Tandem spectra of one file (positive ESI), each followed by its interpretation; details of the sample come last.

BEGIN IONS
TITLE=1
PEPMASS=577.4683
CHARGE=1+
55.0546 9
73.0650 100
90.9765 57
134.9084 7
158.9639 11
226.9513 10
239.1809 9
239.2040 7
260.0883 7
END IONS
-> Low-mass fragments fit 73.0650 C4H9O+, 55.0546 C4H7+. No confident formula. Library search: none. Retention time: 7.7 min.

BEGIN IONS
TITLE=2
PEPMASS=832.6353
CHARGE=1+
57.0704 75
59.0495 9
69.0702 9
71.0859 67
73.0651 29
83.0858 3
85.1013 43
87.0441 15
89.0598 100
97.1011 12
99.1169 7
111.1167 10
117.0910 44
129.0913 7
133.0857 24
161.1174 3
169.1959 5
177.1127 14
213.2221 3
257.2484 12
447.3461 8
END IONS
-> [M+NH4]+ of C42H86O14; a weak lead is CCCCCCCCCCCCCCCCOCCOCCOCCOCCOCCOCCOCCOCCOCCOCCOCCOCCOCCO or something close to it. (p = 0.51). Retention time: 7.7 min.
Assigned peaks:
- 57.0704: C4H9+
- 59.0495: C3H7O+
- 69.0702: C5H9+
- 71.0859: C5H11+
- 73.0651: C4H9O+
- 85.1013: C6H13+
- 87.0441: C4H7O2+
- 89.0598: C4H9O2+
- 97.1011: C7H13+
- 99.1169: C7H15+
- 111.1167: C8H15+
- 117.0910: C6H13O2+
- 129.0913: C7H13O2+
- 133.0857: C6H13O3+
- 169.1959: C12H25+
- 177.1127: C8H17O4+
- 257.2484: C16H33O2+
- 447.3461: C28H47O4+

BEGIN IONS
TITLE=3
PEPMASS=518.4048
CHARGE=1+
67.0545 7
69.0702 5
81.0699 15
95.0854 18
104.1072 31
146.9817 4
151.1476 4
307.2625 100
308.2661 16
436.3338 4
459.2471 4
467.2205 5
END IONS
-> Composition C28H56NO7+; not identified further. Some main peaks are unassigned, so the spectrum may be mixed. Retention time: 7.7 min.

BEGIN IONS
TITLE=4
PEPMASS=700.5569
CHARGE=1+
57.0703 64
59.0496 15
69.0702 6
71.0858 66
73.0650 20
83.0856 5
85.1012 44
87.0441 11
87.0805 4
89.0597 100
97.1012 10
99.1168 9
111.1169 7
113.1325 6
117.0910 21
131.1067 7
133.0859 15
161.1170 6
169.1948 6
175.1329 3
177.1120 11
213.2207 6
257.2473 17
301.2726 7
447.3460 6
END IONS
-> Ion C36H78NO11+, likely [M+NH4]+ of C36H74O11; structure open. (p = 0.95). Retention time: 7.8 min.
Assigned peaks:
- 57.0703: C4H9+
- 59.0496: C3H7O+
- 69.0702: C5H9+
- 71.0858: C5H11+
- 73.0650: C4H9O+
- 83.0856: C6H11+
- 85.1012: C6H13+
- 87.0441: C4H7O2+
- 87.0805: C5H11O+
- 89.0597: C4H9O2+
- 97.1012: C7H13+
- 99.1168: C7H15+
- 111.1169: C8H15+
- 113.1325: C8H17+
- 117.0910: C6H13O2+
- 131.1067: C7H15O2+
- 133.0859: C6H13O3+
- 161.1170: C8H17O3+
- 169.1948: C12H25+
- 177.1120: C8H17O4+
- 213.2207: C14H29O+
- 257.2473: C16H33O2+
- 301.2726: C18H37O3+
Chance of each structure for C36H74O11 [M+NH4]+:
- CCCCCCCCCCCCOCC(C)OCC(C)OCC(C)OCC(C)OCCOCCOCCOCCOCCOCCO 30%
- not listed 70%

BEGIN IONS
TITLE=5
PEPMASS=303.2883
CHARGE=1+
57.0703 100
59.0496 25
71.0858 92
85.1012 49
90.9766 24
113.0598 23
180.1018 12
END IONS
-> [M+H]+ of C18H38O3; a weak lead is 1-(1-dodecoxypropan-2-yloxy)propan-2-ol, CCCCCCCCCCCCOCC(C)OCC(C)O or something close to it. (p = 0.53). Retention time: 7.8 min.
Assigned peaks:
- 57.0703: C4H9+
- 59.0496: C3H7O+
- 71.0858: C5H11+
- 85.1012: C6H13+
Chance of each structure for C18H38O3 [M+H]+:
- 1-(1-dodecoxypropan-2-yloxy)propan-2-ol, CCCCCCCCCCCCOCC(C)OCC(C)O 53%
- 2-(2-dodecoxypropoxy)propan-1-ol, CCCCCCCCCCCCOC(C)COC(C)CO 8%
- 2-(2-tetradecoxyethoxy)ethanol, CCCCCCCCCCCCCCOCCOCCO 3%
- not listed 36%

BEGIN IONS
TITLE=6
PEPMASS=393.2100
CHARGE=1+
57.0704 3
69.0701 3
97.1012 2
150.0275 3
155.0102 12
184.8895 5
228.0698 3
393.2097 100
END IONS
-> Low-mass fragments fit 97.1012 C7H13+, 69.0701 C5H9+, 57.0704 C4H9+. No confident formula. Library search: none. Retention time: 7.8 min.

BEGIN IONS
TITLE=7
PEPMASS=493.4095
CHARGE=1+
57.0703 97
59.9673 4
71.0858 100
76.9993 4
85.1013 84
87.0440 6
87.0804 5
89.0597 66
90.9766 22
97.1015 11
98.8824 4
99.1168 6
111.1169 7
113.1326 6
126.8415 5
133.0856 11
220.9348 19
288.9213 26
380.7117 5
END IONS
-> Tentative composition C27H57O7+. (p = 0.70). Retention time: 7.8 min.
Assigned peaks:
- 57.0703: C4H9+
- 71.0858: C5H11+
- 85.1013: C6H13+
- 87.0440: C4H7O2+
- 87.0804: C5H11O+
- 97.1015: C7H13+
- 99.1168: C7H15+
- 111.1169: C8H15+
- 113.1326: C8H17+
Chance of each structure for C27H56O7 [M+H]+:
- CCCCCCCCCCCCOCC(C)OCC(C)OCC(C)OCCOCCOCCO 30%
- CCCCCCCCCCCCCOCC(C)OCC(C)OCCOCCOCCOCCO 5%
- not listed 65%

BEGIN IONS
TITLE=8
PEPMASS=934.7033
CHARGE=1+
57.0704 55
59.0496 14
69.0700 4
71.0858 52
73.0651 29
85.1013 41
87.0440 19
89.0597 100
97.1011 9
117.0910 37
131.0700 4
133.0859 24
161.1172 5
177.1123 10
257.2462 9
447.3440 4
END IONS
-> Ion C47H100NO16+, likely [M+NH4]+ of C47H96O16; structure open. (p = 0.84). Retention time: 7.9 min.
Assigned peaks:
- 57.0704: C4H9+
- 59.0496: C3H7O+
- 71.0858: C5H11+
- 73.0651: C4H9O+
- 85.1013: C6H13+
- 87.0440: C4H7O2+
- 89.0597: C4H9O2+
- 97.1011: C7H13+
- 117.0910: C6H13O2+
- 133.0859: C6H13O3+
- 161.1172: C8H17O3+
- 177.1123: C8H17O4+

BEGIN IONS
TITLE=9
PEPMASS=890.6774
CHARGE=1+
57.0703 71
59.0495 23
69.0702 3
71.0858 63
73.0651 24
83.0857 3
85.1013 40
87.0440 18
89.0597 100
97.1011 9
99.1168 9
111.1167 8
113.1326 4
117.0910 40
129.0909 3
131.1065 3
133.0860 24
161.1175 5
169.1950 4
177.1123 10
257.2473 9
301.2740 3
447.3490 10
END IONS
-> [M+NH4]+ of C45H92O15; a weak lead is CCCCCCCCCCCCCCCCCOCCOCCOCCOCCOCCOCCOCCOCCOCCOCCOCCOCCOCCOCCO or something close to it. Likely class: Organooxygen compounds. (p = 0.51). Retention time: 7.9 min.
Assigned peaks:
- 57.0703: C4H9+
- 59.0495: C3H7O+
- 71.0858: C5H11+
- 73.0651: C4H9O+
- 85.1013: C6H13+
- 87.0440: C4H7O2+
- 89.0597: C4H9O2+
- 97.1011: C7H13+
- 99.1168: C7H15+
- 111.1167: C8H15+
- 113.1326: C8H17+
- 117.0910: C6H13O2+
- 133.0860: C6H13O3+
- 161.1175: C8H17O3+
- 177.1123: C8H17O4+
- 257.2473: C16H33O2+

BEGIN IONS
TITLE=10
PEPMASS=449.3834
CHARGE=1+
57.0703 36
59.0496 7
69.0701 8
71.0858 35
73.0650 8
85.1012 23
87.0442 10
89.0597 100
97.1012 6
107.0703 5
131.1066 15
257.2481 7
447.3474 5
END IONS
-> [M+H]+ of C25H52O6; a weak lead is CCCCCCCCCCCCCCCOCCOCCOCCOCCOCCO or something close to it. Likely class: Organooxygen compounds. (p = 0.59). Retention time: 7.9 min.
Assigned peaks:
- 57.0703: C4H9+
- 59.0496: C3H7O+
- 69.0701: C5H9+
- 71.0858: C5H11+
- 73.0650: C4H9O+
- 85.1012: C6H13+
- 87.0442: C4H7O2+
- 97.1012: C7H13+
- 107.0703: C4H11O3+
- 131.1066: C7H15O2+
- 257.2481: C16H33O2+
Chance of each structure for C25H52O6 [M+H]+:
- CCCCCCCCCCCCCCCOCCOCCOCCOCCOCCO 59%
- not listed 41%

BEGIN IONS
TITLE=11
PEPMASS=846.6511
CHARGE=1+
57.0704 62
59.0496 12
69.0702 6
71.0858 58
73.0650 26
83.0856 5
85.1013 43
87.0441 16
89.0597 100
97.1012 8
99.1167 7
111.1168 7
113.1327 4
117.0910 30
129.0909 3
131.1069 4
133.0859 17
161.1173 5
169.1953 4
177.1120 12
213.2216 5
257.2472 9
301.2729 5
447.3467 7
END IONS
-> Ion C43H92NO14+, likely [M+NH4]+ of C43H88O14; structure open. (p = 0.87). Retention time: 7.9 min.
Assigned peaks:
- 57.0704: C4H9+
- 59.0496: C3H7O+
- 69.0702: C5H9+
- 71.0858: C5H11+
- 73.0650: C4H9O+
- 83.0856: C6H11+
- 85.1013: C6H13+
- 87.0441: C4H7O2+
- 89.0597: C4H9O2+
- 97.1012: C7H13+
- 99.1167: C7H15+
- 111.1168: C8H15+
- 117.0910: C6H13O2+
- 131.1069: C7H15O2+
- 133.0859: C6H13O3+
- 161.1173: C8H17O3+
- 169.1953: C12H25+
- 177.1120: C8H17O4+
- 213.2216: C14H29O+
- 257.2472: C16H33O2+
- 301.2729: C18H37O3+
- 447.3467: C28H47O4+

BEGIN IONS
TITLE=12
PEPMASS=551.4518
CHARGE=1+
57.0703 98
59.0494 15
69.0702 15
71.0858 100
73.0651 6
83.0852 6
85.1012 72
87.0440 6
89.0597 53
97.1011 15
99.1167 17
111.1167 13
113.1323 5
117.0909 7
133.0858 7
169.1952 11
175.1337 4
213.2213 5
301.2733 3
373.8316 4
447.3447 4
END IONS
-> Ion C30H63O8+, likely [M+H]+ of C30H62O8; structure open. (p = 0.74). Retention time: 8.1 min.
Assigned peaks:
- 57.0703: C4H9+
- 59.0494: C3H7O+
- 69.0702: C5H9+
- 71.0858: C5H11+
- 73.0651: C4H9O+
- 83.0852: C6H11+
- 85.1012: C6H13+
- 87.0440: C4H7O2+
- 97.1011: C7H13+
- 99.1167: C7H15+
- 111.1167: C8H15+
- 113.1323: C8H17+
- 117.0909: C6H13O2+
- 169.1952: C12H25+
- 213.2213: C14H29O+
Chance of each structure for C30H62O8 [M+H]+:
- CCCCCCCCCCCCCOCC(C)OCC(C)OCC(C)OCCOCCOCCOCCO 24%
- CCCCCCCCCCCCOCC(C)OCC(C)OCC(C)OCC(C)OCCOCCOCCO 14%
- CCCCCCCCCCCCCCOCC(C)OCC(C)OCCOCCOCCOCCOCCO 9%
- CCCCCCCCCCCCCCCOCC(C)OCCOCCOCCOCCOCCOCCO 5%
- CCCCCCCCCCCCCCCCOCCOCCOCCOCCOCCOCCOCCO 5%
- not listed 43%

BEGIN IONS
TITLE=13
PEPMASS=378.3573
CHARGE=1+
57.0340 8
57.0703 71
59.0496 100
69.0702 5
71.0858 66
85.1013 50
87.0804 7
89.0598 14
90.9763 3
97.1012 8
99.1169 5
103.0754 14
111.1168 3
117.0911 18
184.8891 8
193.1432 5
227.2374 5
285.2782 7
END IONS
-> [M+NH4]+ of C21H44O4; a weak lead is 1-[1-(1-dodecoxypropan-2-yloxy)propan-2-yloxy]propan-2-ol, CCCCCCCCCCCCOCC(C)OCC(C)OCC(C)O or something close to it. (p = 0.68). Retention time: 8.1 min.
Assigned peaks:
- 57.0340: C3H5O+
- 57.0703: C4H9+
- 59.0496: C3H7O+
- 69.0702: C5H9+
- 71.0858: C5H11+
- 85.1013: C6H13+
- 87.0804: C5H11O+
- 97.1012: C7H13+
- 99.1169: C7H15+
- 103.0754: C5H11O2+
- 117.0911: C6H13O2+
- 193.1432: C9H21O4+
- 285.2782: C18H37O2+
Chance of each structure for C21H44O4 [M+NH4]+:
- 1-[1-(1-dodecoxypropan-2-yloxy)propan-2-yloxy]propan-2-ol, CCCCCCCCCCCCOCC(C)OCC(C)OCC(C)O 68%
- 2-[2-(2-dodecoxypropoxy)propoxy]propan-1-ol, CCCCCCCCCCCCOC(C)COC(C)COC(C)CO 8%
- not listed 24%

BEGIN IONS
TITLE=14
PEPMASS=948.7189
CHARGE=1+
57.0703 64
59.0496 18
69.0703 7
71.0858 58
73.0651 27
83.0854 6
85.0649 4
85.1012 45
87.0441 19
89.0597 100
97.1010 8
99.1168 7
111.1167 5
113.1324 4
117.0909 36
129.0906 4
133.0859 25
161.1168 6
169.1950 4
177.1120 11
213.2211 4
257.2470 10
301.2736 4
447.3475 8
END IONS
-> Tentative composition C48H102NO16+. The call may need more than this one scan. (p = 0.52). Retention time: 8.1 min.
Assigned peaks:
- 57.0703: C4H9+
- 59.0496: C3H7O+
- 69.0703: C5H9+
- 71.0858: C5H11+
- 73.0651: C4H9O+
- 83.0854: C6H11+
- 85.1012: C6H13+
- 87.0441: C4H7O2+
- 89.0597: C4H9O2+
- 97.1010: C7H13+
- 99.1168: C7H15+
- 111.1167: C8H15+
- 113.1324: C8H17+
- 117.0909: C6H13O2+
- 133.0859: C6H13O3+
- 161.1168: C8H17O3+
- 169.1950: C12H25+
- 177.1120: C8H17O4+
- 213.2211: C14H29O+
- 257.2470: C16H33O2+
- 447.3475: C28H47O4+
Chance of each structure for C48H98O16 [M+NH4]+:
- CCCCCCCCCCCCCCCCCCOCCOCCOCCOCCOCCOCCOCCOCCOCCOCCOCCOCCOCCOCCOCCO 22%
- not listed 78%

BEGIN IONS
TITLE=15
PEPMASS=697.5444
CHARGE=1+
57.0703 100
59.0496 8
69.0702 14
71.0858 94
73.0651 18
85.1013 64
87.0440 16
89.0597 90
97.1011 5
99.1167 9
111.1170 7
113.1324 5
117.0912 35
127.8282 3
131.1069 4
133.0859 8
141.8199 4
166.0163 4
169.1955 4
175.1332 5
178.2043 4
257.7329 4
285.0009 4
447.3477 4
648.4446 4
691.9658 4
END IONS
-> Tentative composition C37H77O11+. Another ion of the same compound would help confirm this. (p = 0.59). Retention time: 8.1 min.
Assigned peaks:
- 57.0703: C4H9+
- 59.0496: C3H7O+
- 69.0702: C5H9+
- 71.0858: C5H11+
- 73.0651: C4H9O+
- 85.1013: C6H13+
- 87.0440: C4H7O2+
- 97.1011: C7H13+
- 99.1167: C7H15+
- 111.1170: C8H15+
- 113.1324: C8H17+
- 117.0912: C6H13O2+
- 131.1069: C7H15O2+
- 175.1332: C9H19O3+

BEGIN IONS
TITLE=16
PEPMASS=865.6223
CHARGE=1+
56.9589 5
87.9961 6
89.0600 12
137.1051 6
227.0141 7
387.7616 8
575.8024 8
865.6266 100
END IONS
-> Tentative composition C44H90NaO14+. Another ion of the same compound would help confirm this. Retention time: 8.2 min.

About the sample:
Sample origin: Homo sapiens
Acquired on: Q Exactive
Preparation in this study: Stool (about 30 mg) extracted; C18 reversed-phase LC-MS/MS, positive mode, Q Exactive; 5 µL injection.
Clinical group: inflammatory bowel disease
Method: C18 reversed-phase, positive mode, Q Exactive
Material: feces
Dataset: SEED - Hyperbaric
Tags: stool
